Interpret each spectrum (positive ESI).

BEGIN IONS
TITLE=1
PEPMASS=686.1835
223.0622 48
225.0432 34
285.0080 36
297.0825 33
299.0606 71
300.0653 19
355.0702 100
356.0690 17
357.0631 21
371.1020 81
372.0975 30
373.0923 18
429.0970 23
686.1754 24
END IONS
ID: Likely siloxane background ion. A better scan would help confirm this. Retention time: 11.4 min.

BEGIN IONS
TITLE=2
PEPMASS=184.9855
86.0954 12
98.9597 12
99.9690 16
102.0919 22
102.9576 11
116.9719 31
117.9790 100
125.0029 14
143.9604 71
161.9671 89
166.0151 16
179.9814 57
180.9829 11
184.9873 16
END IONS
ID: Likely inorganic or metal-containing ion. Retention time: 11.3 min.

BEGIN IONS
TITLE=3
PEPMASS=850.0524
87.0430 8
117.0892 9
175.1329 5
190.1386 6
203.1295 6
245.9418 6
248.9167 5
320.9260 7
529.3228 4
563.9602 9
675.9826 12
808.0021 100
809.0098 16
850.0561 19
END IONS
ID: Neutral losses: C3H6 to 808.0021. By mass alone: 87.0430 C4H7O2+. Retention time: 11.3 min.

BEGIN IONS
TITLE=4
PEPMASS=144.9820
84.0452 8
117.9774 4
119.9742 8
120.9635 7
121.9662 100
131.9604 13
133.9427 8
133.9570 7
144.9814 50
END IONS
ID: Likely inorganic or metal-containing ion. Retention time: 11.0 min.

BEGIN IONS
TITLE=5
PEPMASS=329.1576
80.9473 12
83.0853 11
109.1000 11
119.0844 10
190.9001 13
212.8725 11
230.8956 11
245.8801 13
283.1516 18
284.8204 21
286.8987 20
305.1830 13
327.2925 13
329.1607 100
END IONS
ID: Neutral losses: CH2O2 to 283.1516. By mass alone: 83.0853 C6H11+. Retention time: 11.6 min.

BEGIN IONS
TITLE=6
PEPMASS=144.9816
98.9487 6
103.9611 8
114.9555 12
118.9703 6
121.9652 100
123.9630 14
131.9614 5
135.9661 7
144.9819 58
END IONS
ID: Likely inorganic or metal-containing ion. A better scan would help confirm this. Retention time: 11.0 min.

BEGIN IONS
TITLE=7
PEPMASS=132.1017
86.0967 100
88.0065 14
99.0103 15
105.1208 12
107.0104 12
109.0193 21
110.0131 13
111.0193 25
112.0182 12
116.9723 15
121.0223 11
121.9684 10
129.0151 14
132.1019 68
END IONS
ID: Likely formula C6H13NO2 ([M+H]+, ion C6H14NO2+). Retention time: 11.7 min.

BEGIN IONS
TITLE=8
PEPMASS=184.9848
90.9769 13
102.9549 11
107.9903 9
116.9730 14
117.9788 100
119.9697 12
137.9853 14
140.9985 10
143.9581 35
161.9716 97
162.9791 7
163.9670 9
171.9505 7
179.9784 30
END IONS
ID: Likely inorganic or metal-containing ion. Retention time: 11.2 min.

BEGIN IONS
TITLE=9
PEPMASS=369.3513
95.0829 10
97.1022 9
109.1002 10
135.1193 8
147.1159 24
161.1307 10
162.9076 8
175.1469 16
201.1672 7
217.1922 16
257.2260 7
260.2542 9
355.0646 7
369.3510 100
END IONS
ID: Tentatively Cholesterol, CC(C)CCCC(C)C1CCC2C3CC=C4CC(O)CCC4(C)C3CCC12C or a related isomer (C27H46O, [M+H-H2O]+). Retention time: 11.4 min.

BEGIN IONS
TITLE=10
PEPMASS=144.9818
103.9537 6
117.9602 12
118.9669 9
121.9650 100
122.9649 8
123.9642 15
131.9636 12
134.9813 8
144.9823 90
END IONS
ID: Likely inorganic or metal-containing ion. Retention time: 10.9 min.

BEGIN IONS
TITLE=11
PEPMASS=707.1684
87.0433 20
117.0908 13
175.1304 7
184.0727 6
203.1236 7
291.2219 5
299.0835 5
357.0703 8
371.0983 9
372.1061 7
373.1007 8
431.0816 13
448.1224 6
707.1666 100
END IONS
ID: By mass alone: 87.0433 C4H7O2+. Retention time: 9.9 min.

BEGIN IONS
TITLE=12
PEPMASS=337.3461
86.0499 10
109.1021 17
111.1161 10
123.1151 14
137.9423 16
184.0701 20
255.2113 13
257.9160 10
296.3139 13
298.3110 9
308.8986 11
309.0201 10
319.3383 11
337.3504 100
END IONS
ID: By mass alone: 111.1161 C8H15+, 109.1021 C8H13+. Retention time: 9.7 min.

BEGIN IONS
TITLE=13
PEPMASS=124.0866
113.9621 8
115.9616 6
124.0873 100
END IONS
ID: Ion formula probably C6H10N3+. A better scan would help confirm this. Retention time: 10.3 min.

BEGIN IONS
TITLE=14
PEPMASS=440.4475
80.9439 7
87.0408 6
95.0138 6
149.1293 6
158.9457 5
226.0720 6
226.2568 25
227.2467 5
241.2213 19
242.2256 11
244.2624 86 C15H34NO+
245.2604 11
272.2951 10 C17H38NO+
440.4461 100 C28H58NO2+ precursor
END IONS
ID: Ion formula probably C28H58NO2+. Retention time: 11.2 min.

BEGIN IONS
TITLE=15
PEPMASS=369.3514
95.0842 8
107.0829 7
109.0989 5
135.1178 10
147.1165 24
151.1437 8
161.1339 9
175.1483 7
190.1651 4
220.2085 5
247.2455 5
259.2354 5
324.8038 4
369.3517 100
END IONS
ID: Ion formula C27H45+; adduct and structure open. Retention time: 11.4 min.

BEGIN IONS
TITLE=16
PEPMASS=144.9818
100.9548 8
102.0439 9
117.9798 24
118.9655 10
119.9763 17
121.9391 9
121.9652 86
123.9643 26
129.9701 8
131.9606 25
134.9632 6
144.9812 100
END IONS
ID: Likely inorganic or metal-containing ion. Retention time: 11.5 min.

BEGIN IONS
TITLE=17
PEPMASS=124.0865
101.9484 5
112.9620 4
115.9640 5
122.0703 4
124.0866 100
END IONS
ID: Ion formula probably C6H10N3+. Retention time: 9.7 min.

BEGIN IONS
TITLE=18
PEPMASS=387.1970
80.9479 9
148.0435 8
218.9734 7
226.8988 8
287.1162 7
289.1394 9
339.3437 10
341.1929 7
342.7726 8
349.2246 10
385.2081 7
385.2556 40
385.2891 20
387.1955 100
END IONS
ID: Neutral losses: CH2O2 to 341.1929. Retention time: 11.5 min.

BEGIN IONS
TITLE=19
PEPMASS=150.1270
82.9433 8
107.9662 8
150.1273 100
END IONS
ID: Ion formula probably C10H16N+. A better scan would help confirm this. Retention time: 11.5 min.

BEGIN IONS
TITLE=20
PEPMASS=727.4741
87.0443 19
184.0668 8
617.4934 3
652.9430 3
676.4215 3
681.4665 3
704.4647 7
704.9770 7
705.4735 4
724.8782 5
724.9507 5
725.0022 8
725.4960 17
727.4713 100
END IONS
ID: Neutral losses: CH2O2 to 681.4665. By mass alone: 87.0443 C4H7O2+. Retention time: 9.9 min.

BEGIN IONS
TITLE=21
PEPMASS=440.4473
107.9592 6
115.1110 10 C7H15O+
132.9861 6
162.9062 6
226.2493 7
227.9371 8
241.2176 17 C15H29O2+
244.2640 52 C15H34NO+
245.2639 17
294.2393 6
396.4044 5
398.0697 6
422.4391 14 C28H56NO+
440.4467 100 C28H58NO2+ precursor
END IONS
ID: Ion formula probably C28H58NO2+. Retention time: 11.2 min.

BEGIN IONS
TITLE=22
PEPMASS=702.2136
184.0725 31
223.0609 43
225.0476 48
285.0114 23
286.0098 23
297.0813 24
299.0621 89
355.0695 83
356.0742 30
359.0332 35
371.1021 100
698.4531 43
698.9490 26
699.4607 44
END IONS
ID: Likely siloxane background ion. Retention time: 9.9 min.

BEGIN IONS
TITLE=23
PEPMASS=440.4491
184.0663 2
193.1133 2
226.2561 4
228.2036 2
241.2134 3
244.2623 35 C15H34NO+
245.2694 3
253.0161 2
374.7366 4
401.7654 5
419.2005 3
423.3292 2
438.2460 4
440.4467 100 C28H58NO2+ precursor
END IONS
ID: Ion formula probably C28H58NO2+. A better scan would help confirm this. Retention time: 11.2 min.

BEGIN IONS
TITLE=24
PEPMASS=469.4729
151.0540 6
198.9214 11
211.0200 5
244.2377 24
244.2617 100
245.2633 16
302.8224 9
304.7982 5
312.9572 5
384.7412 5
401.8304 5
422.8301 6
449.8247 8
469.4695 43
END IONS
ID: Ranked ion formulas (unconfirmed): C29H61N2O2+ (29% of fragment height). Retention time: 11.1 min.

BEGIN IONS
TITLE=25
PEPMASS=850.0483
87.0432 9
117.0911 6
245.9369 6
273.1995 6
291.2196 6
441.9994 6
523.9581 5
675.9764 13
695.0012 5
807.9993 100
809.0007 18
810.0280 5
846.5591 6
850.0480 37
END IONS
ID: Neutral losses: C3H6 to 807.9993. By mass alone: 87.0432 C4H7O2+. Retention time: 11.3 min.

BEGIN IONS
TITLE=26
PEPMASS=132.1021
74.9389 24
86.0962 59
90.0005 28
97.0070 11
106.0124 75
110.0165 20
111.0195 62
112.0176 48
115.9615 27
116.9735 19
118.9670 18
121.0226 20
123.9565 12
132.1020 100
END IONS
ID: Likely formula C6H13NO2 ([M+H]+, ion C6H14NO2+). Much of the strong signal is not assigned to this ion. Retention time: 11.3 min.

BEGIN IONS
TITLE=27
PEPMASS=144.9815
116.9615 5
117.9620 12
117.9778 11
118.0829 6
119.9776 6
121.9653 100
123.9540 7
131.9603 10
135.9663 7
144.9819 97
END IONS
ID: Likely inorganic or metal-containing ion. Retention time: 11.5 min.

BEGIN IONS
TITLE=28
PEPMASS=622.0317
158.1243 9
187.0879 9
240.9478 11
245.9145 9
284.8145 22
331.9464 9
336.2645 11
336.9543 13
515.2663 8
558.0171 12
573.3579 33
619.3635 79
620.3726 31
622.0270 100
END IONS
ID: Neutral losses: CH2O2 + H2O to 558.0171. Retention time: 11.2 min.

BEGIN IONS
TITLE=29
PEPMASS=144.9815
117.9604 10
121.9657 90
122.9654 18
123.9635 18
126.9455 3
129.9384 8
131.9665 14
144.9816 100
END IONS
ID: Likely inorganic or metal-containing ion. Retention time: 11.5 min.

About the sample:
Organism or sample type: Mus musculus
Acquired on: Bruker impact HD (Q-TOF)
Study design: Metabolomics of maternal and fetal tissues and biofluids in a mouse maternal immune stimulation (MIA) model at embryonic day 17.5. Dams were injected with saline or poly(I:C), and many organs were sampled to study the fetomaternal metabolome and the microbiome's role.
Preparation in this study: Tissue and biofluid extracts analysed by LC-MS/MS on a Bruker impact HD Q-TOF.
Sample: treatment: poly(I:C) (maternal immune stimulation); time: embryonic day 17.5
Study: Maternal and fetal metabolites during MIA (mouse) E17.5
